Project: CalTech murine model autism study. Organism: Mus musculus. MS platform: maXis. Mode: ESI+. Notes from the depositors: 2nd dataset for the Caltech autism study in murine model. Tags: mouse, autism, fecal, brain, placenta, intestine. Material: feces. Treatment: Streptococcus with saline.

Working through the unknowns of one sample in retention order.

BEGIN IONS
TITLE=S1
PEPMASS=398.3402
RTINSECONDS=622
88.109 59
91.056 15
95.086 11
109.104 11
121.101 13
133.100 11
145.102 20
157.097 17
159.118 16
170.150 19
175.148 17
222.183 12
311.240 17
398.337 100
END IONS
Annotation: Best ion formula, uncertain: C27H44NO+.

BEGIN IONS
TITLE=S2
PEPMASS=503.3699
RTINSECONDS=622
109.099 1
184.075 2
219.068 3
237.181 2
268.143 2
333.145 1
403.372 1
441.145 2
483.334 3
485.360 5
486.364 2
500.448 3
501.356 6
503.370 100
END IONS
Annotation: Best ion formula, uncertain: C31H51O5+.

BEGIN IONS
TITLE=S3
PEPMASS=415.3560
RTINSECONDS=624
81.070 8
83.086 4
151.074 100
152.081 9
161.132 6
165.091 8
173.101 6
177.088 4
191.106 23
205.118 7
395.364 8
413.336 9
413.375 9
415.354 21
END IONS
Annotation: C28H47O2+; most likely C28H46O2 as [M+H]+. No structure assigned. This scan alone may not settle the call.
Candidates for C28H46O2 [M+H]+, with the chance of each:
  0.11 CC(=CCCC1(C)CCc2cc(O)c(C)c(C)c2O1)CCCC(C)CCCC(C)C
  0.10 CC(C)=CCCC(C)CCCC(C)CCCC1(C)CCc2cc(O)c(C)c(C)c2O1
  0.09 CC(C)=CCCC(C)CCCC(C)CCCC1(C)CCc2c(C)c(O)cc(C)c2O1
  0.08 CC(=CCCC(C)CCCC1(C)CCc2cc(O)c(C)c(C)c2O1)CCCC(C)C
  0.07 CC(=CCCC(C)CCCC1(C)CCc2c(C)c(O)cc(C)c2O1)CCCC(C)C
  0.55 other
Fragment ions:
  81.070 C6H9+
  151.074 C9H11O2+
  161.132 C12H17+
  165.091 C10H13O2+
  191.106 C12H15O2+
  415.354 precursor

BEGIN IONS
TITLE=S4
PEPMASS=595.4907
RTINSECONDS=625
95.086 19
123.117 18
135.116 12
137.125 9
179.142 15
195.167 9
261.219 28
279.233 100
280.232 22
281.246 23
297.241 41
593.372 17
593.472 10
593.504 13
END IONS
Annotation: The ion is C36H67O6+.

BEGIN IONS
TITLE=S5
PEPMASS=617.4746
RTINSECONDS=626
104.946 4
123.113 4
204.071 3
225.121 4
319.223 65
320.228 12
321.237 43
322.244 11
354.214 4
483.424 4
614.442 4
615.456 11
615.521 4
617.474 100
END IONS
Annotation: C36H66NaO6+; most likely C36H66O6 as [M+Na]+. No structure assigned.
Fragment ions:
  319.223 C18H32NaO3+
  321.237 C18H34NaO3+
  617.474 precursor

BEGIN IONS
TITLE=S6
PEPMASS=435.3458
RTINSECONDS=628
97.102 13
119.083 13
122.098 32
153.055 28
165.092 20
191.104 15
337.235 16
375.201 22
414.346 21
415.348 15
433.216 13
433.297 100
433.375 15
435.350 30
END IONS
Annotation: Low-mass fragments fit 153.055 C8H9O3+.

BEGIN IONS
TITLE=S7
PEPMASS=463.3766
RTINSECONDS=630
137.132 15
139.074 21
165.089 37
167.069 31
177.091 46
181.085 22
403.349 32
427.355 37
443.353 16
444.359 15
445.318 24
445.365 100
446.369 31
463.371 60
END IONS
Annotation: Neutral losses: H2O to 445.365, 2 H2O to 427.355. Tentative formulas, best first: C29H51O4+ 0.95. If C29H51O4+: main product ions: 445.365 C29H49O3+, 427.355 C29H47O2+, 181.085 C10H13O3+, 177.091 C11H13O2+, 167.069 C9H11O3+, 139.074 C8H11O2+, 137.132 C10H17+.

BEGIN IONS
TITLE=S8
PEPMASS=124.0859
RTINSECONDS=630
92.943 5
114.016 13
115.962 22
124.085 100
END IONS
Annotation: The ion is C6H10N3+. This scan alone may not settle the call.
